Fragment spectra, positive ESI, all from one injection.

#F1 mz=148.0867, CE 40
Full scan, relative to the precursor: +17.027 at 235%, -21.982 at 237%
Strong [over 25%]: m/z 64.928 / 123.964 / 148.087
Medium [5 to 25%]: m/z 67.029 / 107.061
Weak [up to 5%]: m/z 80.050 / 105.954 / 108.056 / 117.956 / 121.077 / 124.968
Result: Best ion formula, uncertain: C8H10N3+. Much of the strong signal is not assigned to this ion. Retention time: 988 s.

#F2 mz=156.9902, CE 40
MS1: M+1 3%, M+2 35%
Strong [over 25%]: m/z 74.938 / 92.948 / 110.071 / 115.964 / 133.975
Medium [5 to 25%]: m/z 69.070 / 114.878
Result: Reads as inorganic or metal-containing ion. Retention time: 990 s.

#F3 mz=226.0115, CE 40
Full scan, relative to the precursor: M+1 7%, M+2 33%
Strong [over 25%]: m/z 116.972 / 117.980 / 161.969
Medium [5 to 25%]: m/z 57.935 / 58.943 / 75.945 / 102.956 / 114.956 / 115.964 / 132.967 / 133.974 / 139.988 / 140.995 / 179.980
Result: Reads as inorganic or metal-containing ion. Retention time: 984 s.

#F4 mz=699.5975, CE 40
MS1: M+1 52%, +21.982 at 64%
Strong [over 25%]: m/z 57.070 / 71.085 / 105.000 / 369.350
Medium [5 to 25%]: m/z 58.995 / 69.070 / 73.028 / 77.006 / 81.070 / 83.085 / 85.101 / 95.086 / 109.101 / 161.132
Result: No annotation. Retention time: 990 s.

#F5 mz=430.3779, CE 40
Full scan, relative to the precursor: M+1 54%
Strong [over 25%]: m/z 165.091 / 430.380
Medium [5 to 25%]: m/z 57.070 / 92.083 / 109.101 / 121.065 / 136.088 / 137.096 / 164.083 / 166.094
Weak [up to 5%]: m/z 67.054 / 69.070 / 163.111 / 205.122
Result: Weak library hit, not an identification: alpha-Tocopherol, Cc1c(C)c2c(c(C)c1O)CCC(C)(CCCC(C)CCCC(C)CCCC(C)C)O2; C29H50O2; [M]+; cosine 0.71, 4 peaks. Retention time: 987 s.

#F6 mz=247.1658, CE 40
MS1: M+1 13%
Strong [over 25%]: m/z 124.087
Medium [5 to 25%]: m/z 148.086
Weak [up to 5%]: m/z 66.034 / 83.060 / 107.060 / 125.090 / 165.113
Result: Best ion formula, uncertain: C12H19N6+. Retention time: 985 s.
Assigned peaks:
m/z 83.060 C4H7N2+
m/z 107.060 C6H7N2+
m/z 124.087 C6H10N3+
m/z 148.086 C8H10N3+ (loss of C4H9N3)

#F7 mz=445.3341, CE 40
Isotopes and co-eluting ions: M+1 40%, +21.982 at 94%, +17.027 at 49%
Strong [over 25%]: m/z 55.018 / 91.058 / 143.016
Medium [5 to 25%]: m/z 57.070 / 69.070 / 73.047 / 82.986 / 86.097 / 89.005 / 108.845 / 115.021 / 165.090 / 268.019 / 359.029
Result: [M+H]+ of C25H48O4S; a weak lead is methyl 3-(3-octadecoxy-3-oxopropyl)sulfanylpropanoate, CCCCCCCCCCCCCCCCCCOC(=O)CCSCCC(=O)OC or something close to it. Retention time: 991 s.
Chance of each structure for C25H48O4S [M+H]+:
methyl 3-(3-octadecoxy-3-oxopropyl)sulfanylpropanoate, CCCCCCCCCCCCCCCCCCOC(=O)CCSCCC(=O)OC, p=0.66
none of these, p=0.34
Assigned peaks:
m/z 55.018 C3H3O+
m/z 57.070 C4H9+
m/z 69.070 C5H9+
m/z 89.005 C3H5OS+
m/z 91.058 C4H11S+
m/z 115.021 C5H7OS+
m/z 143.016 C6H7O2S+

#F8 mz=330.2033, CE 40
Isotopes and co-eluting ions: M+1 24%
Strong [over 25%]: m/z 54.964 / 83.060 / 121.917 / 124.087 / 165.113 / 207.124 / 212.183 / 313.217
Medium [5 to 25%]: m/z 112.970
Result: Best ion formula, uncertain: C16H24N7O+. Another ion of the same compound would help confirm this. Retention time: 988 s.
Assigned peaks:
m/z 83.060 C4H7N2+
m/z 124.087 C6H10N3+
m/z 165.113 C8H13N4+
m/z 207.124 C10H15N4O+

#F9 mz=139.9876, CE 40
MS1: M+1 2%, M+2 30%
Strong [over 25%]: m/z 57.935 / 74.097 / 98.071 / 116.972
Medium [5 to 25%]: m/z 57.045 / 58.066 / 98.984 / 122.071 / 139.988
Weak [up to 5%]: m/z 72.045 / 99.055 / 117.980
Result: Likely nickel adduct ion: NiC4H6N2+. Retention time: 989 s.

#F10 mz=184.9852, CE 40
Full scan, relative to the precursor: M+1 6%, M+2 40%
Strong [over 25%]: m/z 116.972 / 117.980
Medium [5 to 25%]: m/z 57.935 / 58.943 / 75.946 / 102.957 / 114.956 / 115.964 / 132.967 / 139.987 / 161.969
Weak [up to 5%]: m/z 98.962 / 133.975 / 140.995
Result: Reads as inorganic or metal-containing ion. Retention time: 988 s.

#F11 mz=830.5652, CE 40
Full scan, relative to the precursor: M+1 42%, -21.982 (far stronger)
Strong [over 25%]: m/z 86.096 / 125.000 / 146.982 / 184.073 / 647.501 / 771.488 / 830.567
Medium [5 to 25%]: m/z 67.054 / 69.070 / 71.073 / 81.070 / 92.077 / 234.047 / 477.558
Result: Likely formula C46H82NO8P ([M+Na]+, ion C46H82NNaO8P+). Class: Glycerophospholipids. Retention time: 985 s.
Assigned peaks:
m/z 67.054 C5H7+
m/z 69.070 C5H9+
m/z 81.070 C6H9+
m/z 86.096 C5H12N+
m/z 146.982 C2H5NaO4P+
m/z 830.567 C46H82NNaO8P+ (precursor)

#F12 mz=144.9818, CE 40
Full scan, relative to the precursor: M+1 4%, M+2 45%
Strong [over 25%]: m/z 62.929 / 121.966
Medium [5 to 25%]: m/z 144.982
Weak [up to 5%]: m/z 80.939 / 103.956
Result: Reads as inorganic or metal-containing ion. Retention time: 982 s.

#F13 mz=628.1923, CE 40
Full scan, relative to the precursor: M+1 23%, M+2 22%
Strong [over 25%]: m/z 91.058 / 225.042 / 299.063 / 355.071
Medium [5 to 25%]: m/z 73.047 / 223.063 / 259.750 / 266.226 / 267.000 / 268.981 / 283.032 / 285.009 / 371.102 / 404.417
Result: Reads as siloxane background ion. Retention time: 991 s.

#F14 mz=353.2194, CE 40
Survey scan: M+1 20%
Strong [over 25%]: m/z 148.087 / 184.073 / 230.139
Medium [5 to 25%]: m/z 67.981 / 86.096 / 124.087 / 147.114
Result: Unknown. Retention time: 986 s.

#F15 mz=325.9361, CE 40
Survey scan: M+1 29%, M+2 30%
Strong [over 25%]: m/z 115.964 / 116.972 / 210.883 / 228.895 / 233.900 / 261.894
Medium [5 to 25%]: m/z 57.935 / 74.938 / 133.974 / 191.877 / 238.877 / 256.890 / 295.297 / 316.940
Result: Reads as inorganic or metal-containing ion. Retention time: 990 s.

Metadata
Organism: Canis lupus familiaris
MS platform: Thermo Q Exactive Orbitrap
Material: serum
Sample: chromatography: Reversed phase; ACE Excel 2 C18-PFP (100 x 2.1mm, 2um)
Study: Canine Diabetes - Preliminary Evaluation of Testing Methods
